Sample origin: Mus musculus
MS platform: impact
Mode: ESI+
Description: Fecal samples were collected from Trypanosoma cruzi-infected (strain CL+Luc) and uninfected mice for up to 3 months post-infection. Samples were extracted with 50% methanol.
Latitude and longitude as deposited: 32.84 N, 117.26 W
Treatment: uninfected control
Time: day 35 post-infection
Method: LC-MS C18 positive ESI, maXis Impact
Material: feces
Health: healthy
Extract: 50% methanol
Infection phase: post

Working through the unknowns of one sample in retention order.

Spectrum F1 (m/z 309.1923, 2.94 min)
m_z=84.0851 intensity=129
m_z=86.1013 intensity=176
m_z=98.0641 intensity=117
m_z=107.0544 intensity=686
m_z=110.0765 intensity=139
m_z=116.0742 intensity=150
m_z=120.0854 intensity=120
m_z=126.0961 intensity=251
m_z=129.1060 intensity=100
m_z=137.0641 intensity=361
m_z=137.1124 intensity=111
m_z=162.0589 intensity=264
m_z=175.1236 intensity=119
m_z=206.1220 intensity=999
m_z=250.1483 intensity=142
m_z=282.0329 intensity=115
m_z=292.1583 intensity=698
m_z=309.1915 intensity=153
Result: Best ion formula, uncertain: C15H25N4O3+. A better scan would help confirm this. Much of the strong signal is not assigned to this ion.

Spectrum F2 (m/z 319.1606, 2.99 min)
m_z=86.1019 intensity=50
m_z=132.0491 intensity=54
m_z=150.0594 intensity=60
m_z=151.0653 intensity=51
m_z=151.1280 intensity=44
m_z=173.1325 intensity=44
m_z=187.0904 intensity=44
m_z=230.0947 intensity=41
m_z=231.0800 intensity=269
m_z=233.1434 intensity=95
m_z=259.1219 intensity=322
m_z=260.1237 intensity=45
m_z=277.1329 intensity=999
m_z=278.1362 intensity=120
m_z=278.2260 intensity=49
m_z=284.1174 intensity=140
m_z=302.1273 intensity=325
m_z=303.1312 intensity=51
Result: Likely metal adduct ion. Estimated probability 0.55.

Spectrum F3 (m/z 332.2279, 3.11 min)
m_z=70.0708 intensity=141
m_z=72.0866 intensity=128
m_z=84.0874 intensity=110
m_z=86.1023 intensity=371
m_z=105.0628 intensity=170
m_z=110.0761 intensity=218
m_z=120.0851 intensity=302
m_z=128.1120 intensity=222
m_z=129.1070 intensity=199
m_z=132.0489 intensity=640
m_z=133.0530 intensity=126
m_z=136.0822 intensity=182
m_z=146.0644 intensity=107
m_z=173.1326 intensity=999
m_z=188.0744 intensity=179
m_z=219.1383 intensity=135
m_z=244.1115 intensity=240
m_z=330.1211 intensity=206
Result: No confident formula. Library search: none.

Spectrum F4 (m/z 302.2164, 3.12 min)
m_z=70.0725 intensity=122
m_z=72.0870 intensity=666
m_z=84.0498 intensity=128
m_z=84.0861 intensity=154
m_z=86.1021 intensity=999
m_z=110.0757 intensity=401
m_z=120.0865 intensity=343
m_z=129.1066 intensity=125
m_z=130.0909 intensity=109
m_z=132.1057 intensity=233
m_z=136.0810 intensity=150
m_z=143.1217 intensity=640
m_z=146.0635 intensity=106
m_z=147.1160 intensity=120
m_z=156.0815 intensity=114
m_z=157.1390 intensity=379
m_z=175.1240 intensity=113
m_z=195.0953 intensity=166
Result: No confident formula. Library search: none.

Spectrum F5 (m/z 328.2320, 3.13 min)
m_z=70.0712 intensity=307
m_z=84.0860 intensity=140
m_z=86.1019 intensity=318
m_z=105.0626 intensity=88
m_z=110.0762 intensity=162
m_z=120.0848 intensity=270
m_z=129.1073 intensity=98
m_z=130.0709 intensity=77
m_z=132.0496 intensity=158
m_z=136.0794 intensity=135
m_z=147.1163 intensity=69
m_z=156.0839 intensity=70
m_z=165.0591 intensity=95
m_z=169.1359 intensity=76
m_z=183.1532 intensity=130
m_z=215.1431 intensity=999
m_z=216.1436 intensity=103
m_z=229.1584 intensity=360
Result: Best ion formula, uncertain: C14H34NO7+. The call may need more than this one scan. Much of the strong signal is not assigned to this ion.

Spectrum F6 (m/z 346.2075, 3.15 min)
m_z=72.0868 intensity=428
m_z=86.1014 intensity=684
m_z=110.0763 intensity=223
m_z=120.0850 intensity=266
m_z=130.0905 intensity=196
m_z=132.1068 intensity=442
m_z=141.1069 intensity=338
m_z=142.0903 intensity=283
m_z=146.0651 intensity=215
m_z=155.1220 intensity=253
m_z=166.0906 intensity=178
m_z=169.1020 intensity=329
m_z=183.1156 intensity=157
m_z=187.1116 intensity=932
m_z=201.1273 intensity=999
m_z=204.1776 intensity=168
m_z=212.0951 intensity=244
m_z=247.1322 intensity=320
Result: No confident formula. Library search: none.

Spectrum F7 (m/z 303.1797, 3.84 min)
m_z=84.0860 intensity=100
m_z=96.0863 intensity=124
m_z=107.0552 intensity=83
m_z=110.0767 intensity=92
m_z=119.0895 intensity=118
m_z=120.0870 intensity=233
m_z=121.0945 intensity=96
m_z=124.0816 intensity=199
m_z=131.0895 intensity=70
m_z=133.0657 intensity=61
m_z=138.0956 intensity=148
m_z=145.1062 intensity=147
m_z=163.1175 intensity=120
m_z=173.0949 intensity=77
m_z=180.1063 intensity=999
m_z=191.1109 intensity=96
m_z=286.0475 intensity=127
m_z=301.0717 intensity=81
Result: Best ion formula, uncertain: C11H23N6O4+. The call may need more than this one scan. Much of the strong signal is not assigned to this ion.

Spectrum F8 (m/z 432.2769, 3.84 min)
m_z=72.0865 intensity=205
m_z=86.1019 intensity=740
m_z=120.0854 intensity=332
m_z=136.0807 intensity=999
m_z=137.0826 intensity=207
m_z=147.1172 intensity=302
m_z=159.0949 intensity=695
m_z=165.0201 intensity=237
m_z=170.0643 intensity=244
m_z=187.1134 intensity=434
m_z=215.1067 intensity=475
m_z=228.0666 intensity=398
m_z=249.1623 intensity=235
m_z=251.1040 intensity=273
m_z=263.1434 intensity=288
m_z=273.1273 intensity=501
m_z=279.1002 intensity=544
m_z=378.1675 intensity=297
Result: Best ion formula, uncertain: C25H38NO5+. The call may need more than this one scan. Much of the strong signal is not assigned to this ion.

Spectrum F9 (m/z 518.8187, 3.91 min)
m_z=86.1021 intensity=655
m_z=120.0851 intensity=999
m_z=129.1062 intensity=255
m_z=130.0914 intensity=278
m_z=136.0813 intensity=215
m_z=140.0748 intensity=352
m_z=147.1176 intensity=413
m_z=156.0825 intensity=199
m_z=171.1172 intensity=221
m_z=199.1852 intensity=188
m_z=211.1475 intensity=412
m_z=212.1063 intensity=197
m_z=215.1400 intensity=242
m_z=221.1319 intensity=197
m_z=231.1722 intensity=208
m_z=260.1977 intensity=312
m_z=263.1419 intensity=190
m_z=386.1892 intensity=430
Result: Fragments with one fitting formula: 156.0825 C11H10N+, 147.1176 C11H15+. No confident formula. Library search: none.

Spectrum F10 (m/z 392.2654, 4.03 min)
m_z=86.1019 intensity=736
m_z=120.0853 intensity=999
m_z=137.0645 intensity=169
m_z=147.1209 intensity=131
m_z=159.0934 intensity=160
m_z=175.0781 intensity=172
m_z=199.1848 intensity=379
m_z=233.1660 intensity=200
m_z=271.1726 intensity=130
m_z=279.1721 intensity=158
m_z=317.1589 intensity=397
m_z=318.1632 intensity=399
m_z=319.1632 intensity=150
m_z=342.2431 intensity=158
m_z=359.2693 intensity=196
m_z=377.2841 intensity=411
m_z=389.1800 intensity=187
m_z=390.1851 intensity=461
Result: No confident formula. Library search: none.

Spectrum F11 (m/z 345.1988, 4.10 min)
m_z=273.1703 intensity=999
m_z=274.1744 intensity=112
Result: Tentative formulas, best first: C20H29N2OS+ 0.12. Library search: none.

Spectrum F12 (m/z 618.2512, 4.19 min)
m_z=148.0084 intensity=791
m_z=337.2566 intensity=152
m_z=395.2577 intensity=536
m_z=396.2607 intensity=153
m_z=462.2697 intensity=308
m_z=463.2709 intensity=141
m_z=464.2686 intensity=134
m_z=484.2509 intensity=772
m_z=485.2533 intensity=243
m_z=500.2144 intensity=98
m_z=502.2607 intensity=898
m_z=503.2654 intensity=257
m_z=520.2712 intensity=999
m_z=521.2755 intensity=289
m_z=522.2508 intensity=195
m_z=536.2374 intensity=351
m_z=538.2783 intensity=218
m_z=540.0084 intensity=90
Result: Best ion formula, uncertain: C26H46NNaO10PS+. Estimated probability 0.58.
Possible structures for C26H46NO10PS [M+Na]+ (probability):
- CC(CCC(=O)NCCS(=O)(=O)O)C1CCC2C3C(O)CC4CC(OP(=O)(O)O)CCC4(C)C3CC(O)C12C: 0.15
- something else: 0.85

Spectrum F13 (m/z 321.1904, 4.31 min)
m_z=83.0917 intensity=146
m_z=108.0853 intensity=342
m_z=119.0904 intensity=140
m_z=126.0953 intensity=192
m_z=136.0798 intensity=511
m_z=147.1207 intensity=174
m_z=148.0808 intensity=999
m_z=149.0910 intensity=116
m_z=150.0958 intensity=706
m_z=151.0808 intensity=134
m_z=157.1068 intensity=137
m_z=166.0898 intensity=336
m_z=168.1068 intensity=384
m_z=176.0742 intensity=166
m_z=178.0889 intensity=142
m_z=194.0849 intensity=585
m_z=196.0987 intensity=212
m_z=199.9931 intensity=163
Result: No confident formula. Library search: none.

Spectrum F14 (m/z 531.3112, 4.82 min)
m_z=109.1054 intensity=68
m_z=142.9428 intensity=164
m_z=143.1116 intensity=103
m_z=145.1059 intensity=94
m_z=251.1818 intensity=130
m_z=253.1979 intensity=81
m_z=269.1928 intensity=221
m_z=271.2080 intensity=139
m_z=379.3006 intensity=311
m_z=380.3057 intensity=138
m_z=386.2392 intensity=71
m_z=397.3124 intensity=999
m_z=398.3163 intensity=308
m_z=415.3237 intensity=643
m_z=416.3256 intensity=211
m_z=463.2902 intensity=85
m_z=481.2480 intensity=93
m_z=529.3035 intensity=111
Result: Best ion formula, uncertain: C27H48O8P+. A better scan would help confirm this.

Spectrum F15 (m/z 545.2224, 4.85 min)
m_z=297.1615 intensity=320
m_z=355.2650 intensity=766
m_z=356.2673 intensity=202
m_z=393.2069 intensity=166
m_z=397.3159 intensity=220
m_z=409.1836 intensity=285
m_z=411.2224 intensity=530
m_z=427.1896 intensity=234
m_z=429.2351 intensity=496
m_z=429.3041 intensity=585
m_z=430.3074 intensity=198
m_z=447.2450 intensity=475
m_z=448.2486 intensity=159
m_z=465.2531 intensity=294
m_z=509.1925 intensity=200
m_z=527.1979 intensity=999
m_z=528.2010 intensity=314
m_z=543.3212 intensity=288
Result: Losses from the precursor: HPO3 to 465.2531, H3PO4 to 447.2450. No confident formula. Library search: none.

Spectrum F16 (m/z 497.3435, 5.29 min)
m_z=103.0807 intensity=197
m_z=131.0747 intensity=999
m_z=135.1209 intensity=87
m_z=147.1198 intensity=91 annotation=C8H19S+
m_z=149.1004 intensity=883 annotation=C7H17OS+
m_z=150.1029 intensity=95
m_z=159.1228 intensity=134
m_z=175.1168 intensity=90 annotation=C9H19OS+
m_z=189.1313 intensity=299 annotation=C10H21OS+
m_z=203.1450 intensity=107 annotation=C14H19O+
m_z=355.2682 intensity=193
m_z=417.2348 intensity=91
m_z=435.2466 intensity=98
m_z=453.2592 intensity=101
m_z=462.2718 intensity=95
m_z=465.2523 intensity=120
m_z=466.2553 intensity=106
m_z=495.2935 intensity=112
Result: Best ion formula, uncertain: C27H49N2O4S+. Another ion of the same compound would help confirm this. Estimated probability 0.71.

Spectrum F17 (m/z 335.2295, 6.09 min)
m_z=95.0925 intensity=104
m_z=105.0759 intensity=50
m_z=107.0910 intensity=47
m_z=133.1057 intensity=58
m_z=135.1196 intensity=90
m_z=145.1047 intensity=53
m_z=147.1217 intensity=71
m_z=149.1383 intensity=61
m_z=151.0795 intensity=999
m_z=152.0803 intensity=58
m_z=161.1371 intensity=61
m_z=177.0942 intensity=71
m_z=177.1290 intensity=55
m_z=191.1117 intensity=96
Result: Tentative formulas, best first: C17H35O4S+ 0.20. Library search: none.

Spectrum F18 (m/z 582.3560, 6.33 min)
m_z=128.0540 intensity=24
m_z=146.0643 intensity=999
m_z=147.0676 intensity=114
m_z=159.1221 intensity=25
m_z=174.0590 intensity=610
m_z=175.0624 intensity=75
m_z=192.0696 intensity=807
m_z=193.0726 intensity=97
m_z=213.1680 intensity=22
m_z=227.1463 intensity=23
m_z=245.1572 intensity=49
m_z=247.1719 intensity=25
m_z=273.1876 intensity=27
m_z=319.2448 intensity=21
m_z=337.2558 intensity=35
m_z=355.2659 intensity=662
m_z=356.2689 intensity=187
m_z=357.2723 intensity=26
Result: Best ion formula, uncertain: C30H50N3O6S+. What was isolated is the M+2 isotope of that ion. Estimated probability 0.57.

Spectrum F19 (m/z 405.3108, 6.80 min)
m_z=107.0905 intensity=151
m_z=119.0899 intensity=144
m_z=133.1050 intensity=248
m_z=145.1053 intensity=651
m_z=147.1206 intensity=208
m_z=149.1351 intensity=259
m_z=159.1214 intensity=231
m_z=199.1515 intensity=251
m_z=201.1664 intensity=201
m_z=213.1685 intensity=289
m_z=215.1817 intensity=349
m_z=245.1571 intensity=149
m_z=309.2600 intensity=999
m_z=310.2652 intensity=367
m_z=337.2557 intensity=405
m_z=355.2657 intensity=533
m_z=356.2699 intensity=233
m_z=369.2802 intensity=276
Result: Best ion formula, uncertain: C27H42NaO+. Another ion of the same compound would help confirm this. Much of the strong signal is not assigned to this ion.

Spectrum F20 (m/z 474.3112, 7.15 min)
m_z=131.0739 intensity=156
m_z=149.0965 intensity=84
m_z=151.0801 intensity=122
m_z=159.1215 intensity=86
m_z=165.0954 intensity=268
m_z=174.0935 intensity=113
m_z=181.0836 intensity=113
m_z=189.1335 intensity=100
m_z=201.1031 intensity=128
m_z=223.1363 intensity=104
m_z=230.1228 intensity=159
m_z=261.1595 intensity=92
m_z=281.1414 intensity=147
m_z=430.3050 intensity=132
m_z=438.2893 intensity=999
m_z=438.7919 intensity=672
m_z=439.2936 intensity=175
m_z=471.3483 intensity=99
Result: Losses from the precursor: 2 H2O to 438.2893. No confident formula. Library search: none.

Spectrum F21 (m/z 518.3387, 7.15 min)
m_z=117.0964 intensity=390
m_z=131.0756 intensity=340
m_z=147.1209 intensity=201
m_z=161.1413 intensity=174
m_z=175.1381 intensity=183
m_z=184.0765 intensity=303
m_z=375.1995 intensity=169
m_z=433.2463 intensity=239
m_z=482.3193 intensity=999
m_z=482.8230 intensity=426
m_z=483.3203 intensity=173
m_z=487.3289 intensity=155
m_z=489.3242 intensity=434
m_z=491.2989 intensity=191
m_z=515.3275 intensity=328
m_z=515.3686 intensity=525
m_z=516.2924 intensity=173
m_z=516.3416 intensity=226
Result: Losses from the precursor: 2 H2O to 482.3193. Fragments with one fitting formula: 161.1413 C6H17N4O+. No confident formula. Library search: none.

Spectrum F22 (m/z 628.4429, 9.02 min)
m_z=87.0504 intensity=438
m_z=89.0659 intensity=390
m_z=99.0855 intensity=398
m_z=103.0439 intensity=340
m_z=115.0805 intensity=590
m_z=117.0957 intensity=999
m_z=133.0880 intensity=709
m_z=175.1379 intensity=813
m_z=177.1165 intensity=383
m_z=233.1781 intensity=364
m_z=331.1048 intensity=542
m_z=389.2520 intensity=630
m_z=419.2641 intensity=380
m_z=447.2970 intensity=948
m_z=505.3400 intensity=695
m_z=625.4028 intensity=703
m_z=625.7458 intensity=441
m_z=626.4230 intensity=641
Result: Likely siloxane background ion. A better scan would help confirm this. Estimated probability 0.93.

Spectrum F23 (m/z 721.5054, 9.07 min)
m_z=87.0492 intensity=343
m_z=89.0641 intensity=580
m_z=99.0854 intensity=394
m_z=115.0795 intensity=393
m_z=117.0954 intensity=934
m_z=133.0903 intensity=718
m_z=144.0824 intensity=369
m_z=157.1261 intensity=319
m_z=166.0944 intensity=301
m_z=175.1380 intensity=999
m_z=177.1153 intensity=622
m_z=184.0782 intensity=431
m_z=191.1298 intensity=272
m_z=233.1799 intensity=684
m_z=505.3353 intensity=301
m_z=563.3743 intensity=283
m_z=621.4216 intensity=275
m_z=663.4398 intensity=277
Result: Fragments with one fitting formula: 144.0824 C10H10N+. No confident formula. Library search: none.

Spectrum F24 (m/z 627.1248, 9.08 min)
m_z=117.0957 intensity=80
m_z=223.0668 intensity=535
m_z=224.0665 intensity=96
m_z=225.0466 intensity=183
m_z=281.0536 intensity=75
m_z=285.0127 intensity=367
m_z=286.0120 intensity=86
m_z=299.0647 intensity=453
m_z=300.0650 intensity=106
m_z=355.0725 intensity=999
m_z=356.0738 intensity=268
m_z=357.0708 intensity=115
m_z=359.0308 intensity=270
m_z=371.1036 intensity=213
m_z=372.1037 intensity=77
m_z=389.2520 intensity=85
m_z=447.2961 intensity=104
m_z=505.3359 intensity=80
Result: Likely siloxane background ion. Estimated probability 0.95.

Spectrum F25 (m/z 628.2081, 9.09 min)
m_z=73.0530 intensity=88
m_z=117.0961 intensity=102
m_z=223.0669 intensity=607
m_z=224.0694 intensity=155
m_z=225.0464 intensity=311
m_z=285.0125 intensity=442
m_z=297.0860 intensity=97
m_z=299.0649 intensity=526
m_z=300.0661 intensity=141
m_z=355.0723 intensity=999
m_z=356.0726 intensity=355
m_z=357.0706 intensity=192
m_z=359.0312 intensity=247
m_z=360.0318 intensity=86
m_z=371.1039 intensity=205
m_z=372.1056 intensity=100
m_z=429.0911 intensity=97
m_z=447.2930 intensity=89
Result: Likely siloxane background ion. A better scan would help confirm this. Estimated probability 0.93.
